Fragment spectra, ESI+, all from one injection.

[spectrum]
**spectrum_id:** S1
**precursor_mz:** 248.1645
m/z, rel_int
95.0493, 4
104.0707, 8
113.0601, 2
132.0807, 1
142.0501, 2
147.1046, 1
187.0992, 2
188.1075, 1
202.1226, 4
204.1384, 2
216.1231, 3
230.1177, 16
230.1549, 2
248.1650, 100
Likely formula C15H21NO2 ([M+H]+, ion C15H22NO2+). (p = 0.83). Retention time: 3.0 min.
Fragment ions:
95.0493: C6H7O+
104.0707: C4H10NO2+
113.0601: C6H9O2+
132.0807: C9H10N+
187.0992: C12H13NO+•
188.1075: C12H14NO+
202.1226: C13H16NO+
204.1384: C13H18NO+
230.1549: C15H20NO+
248.1650: precursor

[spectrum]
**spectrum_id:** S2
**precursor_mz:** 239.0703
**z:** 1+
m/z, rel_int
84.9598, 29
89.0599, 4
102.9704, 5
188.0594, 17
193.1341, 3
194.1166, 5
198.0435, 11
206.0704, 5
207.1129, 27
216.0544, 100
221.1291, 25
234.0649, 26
Probably not a sample metabolite as such: calcium adduct ion, CaC9H15N2O3+. (p = 0.63). Retention time: 2.7 min.

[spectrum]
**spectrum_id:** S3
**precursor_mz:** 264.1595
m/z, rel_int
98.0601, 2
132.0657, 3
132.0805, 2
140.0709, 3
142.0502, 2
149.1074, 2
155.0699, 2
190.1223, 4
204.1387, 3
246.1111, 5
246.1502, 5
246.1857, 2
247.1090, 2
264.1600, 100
Likely formula C15H21NO3 ([M+H]+, ion C15H22NO3+). (p = 0.75). Retention time: 2.9 min.
Fragment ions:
98.0601: C5H8NO+
132.0657: C5H10NO3+
132.0805: C9H10N+
140.0709: C7H10NO2+
142.0502: C6H8NO3+
155.0699: C8H11O3+
190.1223: C12H16NO+
204.1387: C13H18NO+
264.1600: precursor

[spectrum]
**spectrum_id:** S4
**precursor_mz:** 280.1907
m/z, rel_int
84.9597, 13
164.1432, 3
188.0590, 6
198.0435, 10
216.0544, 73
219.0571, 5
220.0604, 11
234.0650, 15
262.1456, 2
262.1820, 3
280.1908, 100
Ion formula probably C16H26NO3+. A better scan would help confirm this. Retention time: 2.7 min.

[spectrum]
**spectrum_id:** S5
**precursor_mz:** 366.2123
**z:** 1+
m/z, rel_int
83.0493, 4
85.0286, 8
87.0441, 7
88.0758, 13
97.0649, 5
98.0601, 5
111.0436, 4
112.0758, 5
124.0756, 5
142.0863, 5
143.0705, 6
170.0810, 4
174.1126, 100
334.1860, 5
Likely formula C16H31NO8 ([M+H]+, ion C16H32NO8+). Likely class: Organooxygen compounds. (p = 0.89). Retention time: 2.8 min.
Fragment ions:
83.0493: C5H7O+
85.0286: C4H5O2+
87.0441: C4H7O2+
88.0758: C4H10NO+
97.0649: C6H9O+
98.0601: C5H8NO+
112.0758: C6H10NO+
124.0756: C7H10NO+
142.0863: C7H12NO2+
143.0705: C7H11O3+
174.1126: C8H16NO3+
334.1860: C15H28NO7+
Possible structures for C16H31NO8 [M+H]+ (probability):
COC1C(OC2C(C)OC(O)C(O)C2N(C)C)OC(C)C(O)C1OC (in silico), p=0.07
COC1C(O)OC(C)C(OC2OC(C)C(O)C(N(C)C)C2O)C1OC (in silico), p=0.05
COC1C(C)OC(OC2C(C)OC(O)C(O)C2N(C)C)C(OC)C1O, p=0.04
something else, p=0.84

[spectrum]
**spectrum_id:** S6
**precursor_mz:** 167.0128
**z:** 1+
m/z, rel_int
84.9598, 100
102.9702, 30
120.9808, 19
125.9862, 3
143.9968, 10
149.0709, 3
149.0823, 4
Likely inorganic or metal-containing ion. (p = 0.80). Retention time: 2.7 min.

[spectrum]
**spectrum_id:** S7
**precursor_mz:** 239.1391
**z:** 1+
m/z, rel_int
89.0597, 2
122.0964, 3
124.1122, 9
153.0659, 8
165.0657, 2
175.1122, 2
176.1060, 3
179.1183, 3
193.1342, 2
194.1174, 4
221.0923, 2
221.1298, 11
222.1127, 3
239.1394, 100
Composition C12H19N2O3+; not identified further. (p = 0.99). Retention time: 2.9 min.
Fragment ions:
122.0964: C8H12N+
124.1122: C8H14N+
153.0659: C7H9N2O2+
165.0657: C8H9N2O2+
176.1060: C11H14NO+
179.1183: C10H15N2O+
193.1342: C11H17N2O+
194.1174: C11H16NO2+
222.1127: C12H16NO3+
239.1394: precursor

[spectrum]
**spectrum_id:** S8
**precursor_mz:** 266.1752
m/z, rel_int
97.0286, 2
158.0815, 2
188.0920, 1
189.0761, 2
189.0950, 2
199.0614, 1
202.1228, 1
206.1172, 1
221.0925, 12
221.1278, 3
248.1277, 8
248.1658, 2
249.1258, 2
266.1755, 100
Ion formula probably C15H24NO3+. Retention time: 2.9 min.

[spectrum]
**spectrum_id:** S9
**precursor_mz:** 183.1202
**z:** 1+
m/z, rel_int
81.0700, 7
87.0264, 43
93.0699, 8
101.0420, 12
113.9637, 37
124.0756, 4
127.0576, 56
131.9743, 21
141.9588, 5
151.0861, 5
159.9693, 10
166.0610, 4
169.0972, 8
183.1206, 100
Ion formula probably C11H19S+. (p = 0.76). Retention time: 2.6 min.
Fragment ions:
81.0700: C6H9+
87.0264: C4H7S+
93.0699: C7H9+
101.0420: C5H9S+
127.0576: C7H11S+
183.1206: precursor

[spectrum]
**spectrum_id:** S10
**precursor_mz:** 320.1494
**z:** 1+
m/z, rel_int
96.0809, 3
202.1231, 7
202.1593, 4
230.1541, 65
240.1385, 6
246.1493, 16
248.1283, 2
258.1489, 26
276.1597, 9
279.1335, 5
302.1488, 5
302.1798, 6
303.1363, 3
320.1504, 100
Likely formula C17H21NO5 ([M+H]+, ion C17H22NO5+). (p = 0.86). Retention time: 2.8 min.
Fragment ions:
96.0809: C6H10N+
202.1231: C13H16NO+
202.1593: C14H20N+
230.1541: C15H20NO+
240.1385: C16H18NO+
246.1493: C15H20NO2+
258.1489: C16H20NO2+
276.1597: C16H22NO3+
320.1504: precursor

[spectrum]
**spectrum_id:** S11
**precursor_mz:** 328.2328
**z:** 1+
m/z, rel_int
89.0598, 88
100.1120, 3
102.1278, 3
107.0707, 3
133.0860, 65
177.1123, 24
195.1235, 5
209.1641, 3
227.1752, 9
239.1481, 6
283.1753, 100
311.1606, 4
[M+NH4]+ of C14H30O7; best candidate, uncertain: CCOCCOCCOCCOCCOCCOCCO. Likely class: Organooxygen compounds. (p = 0.62). Retention time: 2.9 min.
Fragment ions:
89.0598: C4H9O2+
133.0860: C6H13O3+
177.1123: C8H17O4+
195.1235: C8H19O5+
239.1481: C10H23O6+
283.1753: C12H27O7+
Possible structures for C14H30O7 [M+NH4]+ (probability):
CCOCCOCCOCCOCCOCCOCCO, p=0.62
something else, p=0.38

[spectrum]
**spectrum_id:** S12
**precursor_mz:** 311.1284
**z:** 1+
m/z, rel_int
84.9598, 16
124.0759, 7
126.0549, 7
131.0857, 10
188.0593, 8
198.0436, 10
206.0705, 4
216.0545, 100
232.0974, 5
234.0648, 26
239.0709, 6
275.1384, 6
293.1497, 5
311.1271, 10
By mass alone: 131.0857 C10H11+, 126.0549 C6H8NO2+, 124.0759 C7H10NO+. Retention time: 2.6 min.

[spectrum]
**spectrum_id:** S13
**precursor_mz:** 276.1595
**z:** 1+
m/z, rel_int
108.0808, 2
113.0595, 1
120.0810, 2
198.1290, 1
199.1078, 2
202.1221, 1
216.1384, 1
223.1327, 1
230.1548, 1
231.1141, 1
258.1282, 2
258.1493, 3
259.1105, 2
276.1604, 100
Ion formula probably C16H22NO3+. (p = 0.71). Retention time: 2.8 min.
Fragment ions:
108.0808: C7H10N+
113.0595: C6H9O2+
120.0810: C8H10N+
202.1221: C13H16NO+
216.1384: C14H18NO+
223.1327: C13H19O3+
230.1548: C15H20NO+
258.1493: C16H20NO2+
276.1604: precursor
Possible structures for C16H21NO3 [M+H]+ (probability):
Annotine, CC12CC34C5CCCN3CC=CC4(O)C1CC5OC2=O, p=0.30
COc1ccc(N2CCCC2)cc1C1(CC(=O)O)CC1, p=0.03
something else, p=0.67

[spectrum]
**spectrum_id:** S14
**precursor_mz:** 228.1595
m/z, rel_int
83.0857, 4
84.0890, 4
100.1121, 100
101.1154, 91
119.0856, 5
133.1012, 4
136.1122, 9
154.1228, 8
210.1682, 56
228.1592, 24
Composition C12H22NO3+; not identified further. A better scan would help confirm this. Retention time: 3.0 min.

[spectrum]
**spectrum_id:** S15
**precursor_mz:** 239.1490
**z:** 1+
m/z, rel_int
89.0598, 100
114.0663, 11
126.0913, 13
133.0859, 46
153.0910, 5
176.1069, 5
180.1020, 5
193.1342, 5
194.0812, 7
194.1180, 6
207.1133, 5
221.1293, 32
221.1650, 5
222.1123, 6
By mass alone: 133.0859 C6H13O3+, 126.0913 C7H12NO+, 114.0663 C4H8N3O+, 89.0598 C4H9O2+. Often a marker: 133.0859 (polyethylene glycol unit), 89.0598 (polyethylene glycol unit); isomers are possible. Retention time: 2.5 min.

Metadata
Source given for the study: environmental samples
Instrument: Q Exactive
Preparation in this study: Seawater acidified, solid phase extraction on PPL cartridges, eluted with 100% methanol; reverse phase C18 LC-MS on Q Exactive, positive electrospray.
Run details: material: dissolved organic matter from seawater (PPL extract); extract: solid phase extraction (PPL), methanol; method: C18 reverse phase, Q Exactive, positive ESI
Study: Lab ETNP 2017 and 2018
